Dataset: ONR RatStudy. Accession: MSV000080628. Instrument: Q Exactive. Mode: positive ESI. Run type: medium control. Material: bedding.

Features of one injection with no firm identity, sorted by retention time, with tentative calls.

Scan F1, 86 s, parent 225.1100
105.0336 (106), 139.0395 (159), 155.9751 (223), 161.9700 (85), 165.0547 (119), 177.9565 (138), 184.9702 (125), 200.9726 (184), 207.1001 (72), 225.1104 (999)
Ion formula probably C10H18NaO4+. The call may need more than this one scan.

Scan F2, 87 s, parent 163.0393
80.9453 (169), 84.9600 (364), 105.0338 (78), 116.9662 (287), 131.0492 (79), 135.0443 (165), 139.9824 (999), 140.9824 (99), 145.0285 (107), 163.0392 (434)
Ion formula probably C9H7O3+. Much of the strong signal is not assigned to this ion.

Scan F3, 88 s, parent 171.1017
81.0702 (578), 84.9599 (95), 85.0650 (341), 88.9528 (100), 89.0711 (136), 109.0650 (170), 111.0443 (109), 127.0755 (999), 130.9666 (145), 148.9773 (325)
C9H15O3+; most likely C9H14O3 as [M+H]+. No structure assigned.
Annotated peaks: m/z 127.0755 C7H11O2+ (C2H4O lost); m/z 111.0443 C6H7O2+ (C3H8O lost); m/z 109.0650 C7H9O+ (C2H6O2 lost); m/z 85.0650 C5H9O+ (C4H6O2 lost); m/z 81.0702 C6H9+ (C3H6O3 lost)

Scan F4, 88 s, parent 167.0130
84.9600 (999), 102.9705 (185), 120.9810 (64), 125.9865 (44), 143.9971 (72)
Reads as inorganic or metal-containing ion.

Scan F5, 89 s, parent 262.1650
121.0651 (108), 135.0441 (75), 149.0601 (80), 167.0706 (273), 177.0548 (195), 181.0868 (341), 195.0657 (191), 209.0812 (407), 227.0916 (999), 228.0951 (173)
Ion formula probably C12H24NO5+. This scan alone may not settle the call. Much of the strong signal is not assigned to this ion.

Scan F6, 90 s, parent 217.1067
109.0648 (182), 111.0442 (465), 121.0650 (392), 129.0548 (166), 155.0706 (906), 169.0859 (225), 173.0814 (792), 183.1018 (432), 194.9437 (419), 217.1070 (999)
Ion formula probably C10H17O5+.
Annotated peaks: m/z 217.1070 C10H17O5+ (precursor); m/z 173.0814 C8H13O4+ (C2H4O lost); m/z 169.0859 C9H13O3+ (CH4O2 lost); m/z 155.0706 C8H11O3+ (C2H6O2 lost); m/z 129.0548 C6H9O3+ (C4H8O2 lost); m/z 121.0650 C8H9O+ (C2H8O4 lost); m/z 111.0442 C6H7O2+; m/z 109.0648 C7H9O+

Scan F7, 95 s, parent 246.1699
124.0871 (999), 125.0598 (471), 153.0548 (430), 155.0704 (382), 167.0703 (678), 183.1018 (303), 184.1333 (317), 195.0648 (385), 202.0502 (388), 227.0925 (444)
Ion formula probably C12H24NO4+.

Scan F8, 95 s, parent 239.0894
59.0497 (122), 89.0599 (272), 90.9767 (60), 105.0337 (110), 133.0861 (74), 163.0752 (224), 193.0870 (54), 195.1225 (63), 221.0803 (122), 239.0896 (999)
Ion formula probably C10H16NaO5+. The call may need more than this one scan.
Annotated peaks: m/z 239.0896 C10H16NaO5+ (precursor); m/z 163.0752 C10H11O2+ (H5NaO3 lost); m/z 133.0861 C6H13O3+; m/z 105.0337 C7H5O+; m/z 89.0599 C4H9O2+; m/z 59.0497 C3H7O+

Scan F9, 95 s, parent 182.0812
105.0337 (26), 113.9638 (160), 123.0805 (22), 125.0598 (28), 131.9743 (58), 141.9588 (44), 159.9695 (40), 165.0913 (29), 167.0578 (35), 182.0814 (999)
Ion formula probably C9H12NO3+.

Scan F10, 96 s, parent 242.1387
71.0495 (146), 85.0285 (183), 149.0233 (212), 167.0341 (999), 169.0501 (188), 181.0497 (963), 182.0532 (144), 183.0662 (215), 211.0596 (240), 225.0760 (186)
C12H20NO4+; most likely C12H16O4 as [M+NH4]+. No structure assigned. Much of the strong signal is not assigned to this ion.

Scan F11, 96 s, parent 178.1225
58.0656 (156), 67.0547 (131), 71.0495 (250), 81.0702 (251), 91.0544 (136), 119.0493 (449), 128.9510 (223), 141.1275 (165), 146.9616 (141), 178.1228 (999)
C11H16NO+; most likely C11H15NO as [M+H]+. No structure assigned.
Annotated peaks: m/z 178.1228 C11H16NO+ (precursor); m/z 119.0493 C8H7O+ (C3H9N lost); m/z 91.0544 C7H7+ (C4H9NO lost); m/z 81.0702 C6H9+ (C5H7NO lost); m/z 71.0495 C4H7O+; m/z 67.0547 C5H7+; m/z 58.0656 C3H8N+

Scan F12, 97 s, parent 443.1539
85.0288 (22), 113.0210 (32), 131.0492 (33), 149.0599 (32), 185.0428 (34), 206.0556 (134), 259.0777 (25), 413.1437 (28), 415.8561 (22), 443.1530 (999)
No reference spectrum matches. No formula scored well. Mass differences fit CH2O to 413.1437. Small ions: 85.0288 C4H5O2+.

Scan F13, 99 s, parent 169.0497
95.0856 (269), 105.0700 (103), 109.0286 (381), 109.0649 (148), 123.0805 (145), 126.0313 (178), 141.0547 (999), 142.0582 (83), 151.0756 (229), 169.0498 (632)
C8H9O4+; most likely C8H8O4 as [M+H]+. No structure assigned.
Structure candidates for C8H8O4 [M+H]+, most likely first: (2-hydroxy-4-methoxyphenyl) formate, COc1ccc(OC=O)c(O)c1, p=0.12; (4-methoxy-6-oxocyclohexa-1,3-dien-1-yl) formate, COC1=CC=C(OC=O)C(=O)C1, p=0.09; 2-hydroxy-5-methoxy-3-methylcyclohexa-2,5-diene-1,4-dione, COC1=CC(=O)C(O)=C(C)C1=O, p=0.08; 2,6-Dimethoxyquinone, COC1=CC(=O)C=C(OC)C1=O, p=0.05; other, p=0.66
Annotated peaks: m/z 169.0498 C8H9O4+ (precursor); m/z 141.0547 C7H9O3+ (CO lost); m/z 126.0313 C6H6O3+•; m/z 109.0286 C6H5O2+ (C2H4O2 lost)

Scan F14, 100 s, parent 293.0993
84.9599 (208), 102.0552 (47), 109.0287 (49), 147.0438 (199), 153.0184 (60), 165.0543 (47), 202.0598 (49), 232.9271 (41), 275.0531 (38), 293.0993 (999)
Ion formula probably C13H18NaO6+.
Annotated peaks: m/z 293.0993 C13H18NaO6+ (precursor); m/z 202.0598 C10H11NaO3+•; m/z 165.0543 C9H9O3+; m/z 153.0184 C7H5O4+; m/z 147.0438 C9H7O2+; m/z 109.0287 C6H5O2+

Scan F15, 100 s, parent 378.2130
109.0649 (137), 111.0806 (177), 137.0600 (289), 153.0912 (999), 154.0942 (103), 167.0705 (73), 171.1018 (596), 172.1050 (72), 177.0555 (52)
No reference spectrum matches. Candidate ion formulas, none certain: C17H32NO8+ 0.55. If right, neutral C17H28O8, [M+NH4]+. Assuming C17H32NO8+: fragments: 177.0555 C10H9O3+, 171.1018 C9H15O3+, 167.0705 C9H11O3+, 153.0912 C9H13O2+, 137.0600 C8H9O2+, 111.0806 C7H11O+, 109.0649 C7H9O+.
